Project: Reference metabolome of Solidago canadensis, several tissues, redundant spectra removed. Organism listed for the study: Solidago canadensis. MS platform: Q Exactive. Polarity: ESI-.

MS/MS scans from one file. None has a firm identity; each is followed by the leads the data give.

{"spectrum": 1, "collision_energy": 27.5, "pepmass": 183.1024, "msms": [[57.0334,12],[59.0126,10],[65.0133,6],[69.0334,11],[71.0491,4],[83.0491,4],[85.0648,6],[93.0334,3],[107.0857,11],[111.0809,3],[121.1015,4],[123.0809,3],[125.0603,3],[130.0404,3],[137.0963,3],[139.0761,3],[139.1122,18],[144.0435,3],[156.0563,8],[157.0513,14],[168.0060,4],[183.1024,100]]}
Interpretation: Ion formula probably C10H15O3-. This spectrum alone may not be enough to confirm it.

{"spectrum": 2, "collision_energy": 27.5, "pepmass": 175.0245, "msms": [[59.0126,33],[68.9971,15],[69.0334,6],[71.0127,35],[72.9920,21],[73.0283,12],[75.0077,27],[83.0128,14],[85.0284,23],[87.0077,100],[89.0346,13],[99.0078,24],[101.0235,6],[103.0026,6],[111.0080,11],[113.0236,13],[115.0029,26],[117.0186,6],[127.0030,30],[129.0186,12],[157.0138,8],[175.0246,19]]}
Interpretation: Ion formula probably C6H7O6-.

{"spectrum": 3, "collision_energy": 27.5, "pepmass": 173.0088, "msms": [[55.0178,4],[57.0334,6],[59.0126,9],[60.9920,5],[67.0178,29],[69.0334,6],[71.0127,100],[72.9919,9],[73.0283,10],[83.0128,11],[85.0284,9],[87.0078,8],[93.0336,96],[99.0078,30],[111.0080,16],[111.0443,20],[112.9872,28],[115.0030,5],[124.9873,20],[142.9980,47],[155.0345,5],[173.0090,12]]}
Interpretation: Composition C6H5O6-; not identified further.

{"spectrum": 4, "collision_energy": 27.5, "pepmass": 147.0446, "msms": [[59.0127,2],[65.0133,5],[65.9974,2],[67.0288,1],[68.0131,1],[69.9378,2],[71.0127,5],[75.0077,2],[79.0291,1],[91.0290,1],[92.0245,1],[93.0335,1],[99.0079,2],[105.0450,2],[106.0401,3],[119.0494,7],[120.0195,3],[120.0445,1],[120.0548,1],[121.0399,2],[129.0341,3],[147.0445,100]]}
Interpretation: Precursor loses H2O to 129.0341, CO to 119.0494.

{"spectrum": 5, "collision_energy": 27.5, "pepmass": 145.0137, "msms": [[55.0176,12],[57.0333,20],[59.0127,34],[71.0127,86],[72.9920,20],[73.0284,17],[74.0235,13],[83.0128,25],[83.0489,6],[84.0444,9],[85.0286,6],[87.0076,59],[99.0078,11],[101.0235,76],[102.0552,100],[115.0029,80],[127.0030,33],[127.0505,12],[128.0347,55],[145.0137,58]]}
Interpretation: Ion formula probably C5H5O5-. This spectrum alone may not be enough to confirm it.

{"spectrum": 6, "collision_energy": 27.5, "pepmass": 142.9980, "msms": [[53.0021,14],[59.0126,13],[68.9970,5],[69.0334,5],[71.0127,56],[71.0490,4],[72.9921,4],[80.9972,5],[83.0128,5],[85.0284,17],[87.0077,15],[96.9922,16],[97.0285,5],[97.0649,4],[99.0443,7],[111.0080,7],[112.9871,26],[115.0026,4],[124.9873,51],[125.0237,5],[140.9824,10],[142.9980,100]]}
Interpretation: Ion formula probably C5H3O5-. This spectrum alone may not be enough to confirm it.

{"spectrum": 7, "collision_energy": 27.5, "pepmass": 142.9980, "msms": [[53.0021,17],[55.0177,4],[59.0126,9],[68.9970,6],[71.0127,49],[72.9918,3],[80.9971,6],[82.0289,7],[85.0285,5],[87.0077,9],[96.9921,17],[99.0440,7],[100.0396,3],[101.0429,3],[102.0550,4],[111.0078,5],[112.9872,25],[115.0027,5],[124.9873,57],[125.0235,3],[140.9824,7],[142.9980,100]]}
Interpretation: Precursor loses H2O to 124.9873, CH2O to 112.9872, CH2O2 to 96.9921.

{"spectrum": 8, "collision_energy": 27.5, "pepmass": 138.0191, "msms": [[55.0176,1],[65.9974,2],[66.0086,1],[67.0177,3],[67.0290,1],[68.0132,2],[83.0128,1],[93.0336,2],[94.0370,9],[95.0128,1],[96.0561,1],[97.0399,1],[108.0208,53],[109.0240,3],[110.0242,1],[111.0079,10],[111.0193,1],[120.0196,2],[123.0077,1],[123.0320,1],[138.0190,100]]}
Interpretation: Precursor loses HCN to 111.0079. Fragments with one fitting formula: 108.0208 C4H2N3O-.

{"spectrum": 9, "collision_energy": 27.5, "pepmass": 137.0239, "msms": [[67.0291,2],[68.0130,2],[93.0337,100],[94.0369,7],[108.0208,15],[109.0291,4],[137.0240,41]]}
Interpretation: Precursor loses CO2 to 93.0337. Fragments with one fitting formula: 108.0208 C4H2N3O-.

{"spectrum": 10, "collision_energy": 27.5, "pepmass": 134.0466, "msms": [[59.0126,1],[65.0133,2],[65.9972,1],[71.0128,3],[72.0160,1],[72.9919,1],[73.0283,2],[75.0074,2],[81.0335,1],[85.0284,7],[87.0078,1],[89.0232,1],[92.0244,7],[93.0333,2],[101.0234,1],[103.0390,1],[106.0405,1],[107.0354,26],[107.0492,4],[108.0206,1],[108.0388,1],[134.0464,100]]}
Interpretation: Precursor loses HCN to 107.0354. Fragments with one fitting formula: 107.0354 C3H7O4-.

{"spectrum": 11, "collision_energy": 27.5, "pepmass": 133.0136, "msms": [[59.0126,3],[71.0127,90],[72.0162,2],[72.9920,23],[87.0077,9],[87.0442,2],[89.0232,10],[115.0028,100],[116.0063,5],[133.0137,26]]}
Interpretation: Precursor loses H2O to 115.0028, C2H4O2 to 72.9920.

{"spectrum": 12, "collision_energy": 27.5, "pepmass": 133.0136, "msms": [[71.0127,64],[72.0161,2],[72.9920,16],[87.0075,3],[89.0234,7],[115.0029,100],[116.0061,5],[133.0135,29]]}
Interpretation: Precursor loses H2O to 115.0029, C2H4O2 to 72.9920.

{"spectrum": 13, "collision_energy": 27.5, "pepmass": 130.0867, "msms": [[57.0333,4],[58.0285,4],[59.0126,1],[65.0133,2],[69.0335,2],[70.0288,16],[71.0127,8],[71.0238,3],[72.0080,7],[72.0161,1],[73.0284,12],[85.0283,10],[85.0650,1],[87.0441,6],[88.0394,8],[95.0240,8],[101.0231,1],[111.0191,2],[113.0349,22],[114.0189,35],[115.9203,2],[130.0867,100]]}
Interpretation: Precursor loses C3H6 to 88.0394, C2H7N to 85.0283, C3H9N to 71.0127.

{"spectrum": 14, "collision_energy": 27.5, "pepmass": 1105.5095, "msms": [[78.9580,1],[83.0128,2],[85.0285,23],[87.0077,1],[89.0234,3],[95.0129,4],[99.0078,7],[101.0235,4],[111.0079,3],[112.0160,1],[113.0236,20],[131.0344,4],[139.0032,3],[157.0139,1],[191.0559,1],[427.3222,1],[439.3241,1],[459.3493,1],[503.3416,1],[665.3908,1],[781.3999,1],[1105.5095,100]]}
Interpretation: Likely formula C52H82O25 ([M-H]-, ion C52H81O25-).

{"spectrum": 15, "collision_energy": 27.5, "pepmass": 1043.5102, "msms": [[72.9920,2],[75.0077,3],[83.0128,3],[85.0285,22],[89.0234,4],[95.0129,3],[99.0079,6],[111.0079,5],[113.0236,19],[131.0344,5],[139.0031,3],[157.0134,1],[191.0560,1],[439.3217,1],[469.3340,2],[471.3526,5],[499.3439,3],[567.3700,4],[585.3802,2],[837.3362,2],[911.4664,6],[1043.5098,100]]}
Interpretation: Composition C51H79O22-; not identified further.

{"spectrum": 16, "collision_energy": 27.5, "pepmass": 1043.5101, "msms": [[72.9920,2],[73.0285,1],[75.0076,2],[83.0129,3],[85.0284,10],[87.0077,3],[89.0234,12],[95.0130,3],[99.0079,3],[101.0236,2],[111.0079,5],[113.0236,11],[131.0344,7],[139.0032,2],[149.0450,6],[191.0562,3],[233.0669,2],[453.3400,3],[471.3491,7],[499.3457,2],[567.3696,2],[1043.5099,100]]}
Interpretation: Likely formula C51H80O22 ([M-H]-, ion C51H79O22-).

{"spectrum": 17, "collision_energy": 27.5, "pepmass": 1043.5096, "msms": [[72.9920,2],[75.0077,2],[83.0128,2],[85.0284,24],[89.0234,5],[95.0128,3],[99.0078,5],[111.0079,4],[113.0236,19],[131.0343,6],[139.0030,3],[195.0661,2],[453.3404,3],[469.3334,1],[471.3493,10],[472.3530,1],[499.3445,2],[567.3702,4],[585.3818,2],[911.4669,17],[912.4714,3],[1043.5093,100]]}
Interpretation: Composition C51H79O22-; not identified further.

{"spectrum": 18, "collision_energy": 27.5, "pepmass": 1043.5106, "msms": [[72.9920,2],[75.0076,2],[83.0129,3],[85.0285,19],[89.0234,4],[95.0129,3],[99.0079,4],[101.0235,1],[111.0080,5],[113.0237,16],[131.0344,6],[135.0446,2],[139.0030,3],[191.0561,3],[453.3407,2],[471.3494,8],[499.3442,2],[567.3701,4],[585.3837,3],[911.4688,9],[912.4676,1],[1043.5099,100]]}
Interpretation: Composition C51H79O22-; not identified further.

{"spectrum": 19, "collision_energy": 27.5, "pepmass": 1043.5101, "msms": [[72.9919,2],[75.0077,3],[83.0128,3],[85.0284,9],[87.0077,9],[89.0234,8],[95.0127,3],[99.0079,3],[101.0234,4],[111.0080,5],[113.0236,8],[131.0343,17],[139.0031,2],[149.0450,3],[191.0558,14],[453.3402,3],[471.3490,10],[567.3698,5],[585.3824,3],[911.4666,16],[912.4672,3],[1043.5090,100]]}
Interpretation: Likely formula C51H80O22 ([M-H]-, ion C51H79O22-).

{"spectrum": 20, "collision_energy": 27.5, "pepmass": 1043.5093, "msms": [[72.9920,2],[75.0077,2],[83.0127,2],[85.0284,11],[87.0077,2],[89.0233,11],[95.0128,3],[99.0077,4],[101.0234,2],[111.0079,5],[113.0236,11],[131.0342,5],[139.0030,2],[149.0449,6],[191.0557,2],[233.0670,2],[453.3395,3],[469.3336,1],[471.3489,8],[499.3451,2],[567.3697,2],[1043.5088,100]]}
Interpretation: Likely formula C51H80O22 ([M-H]-, ion C51H79O22-).
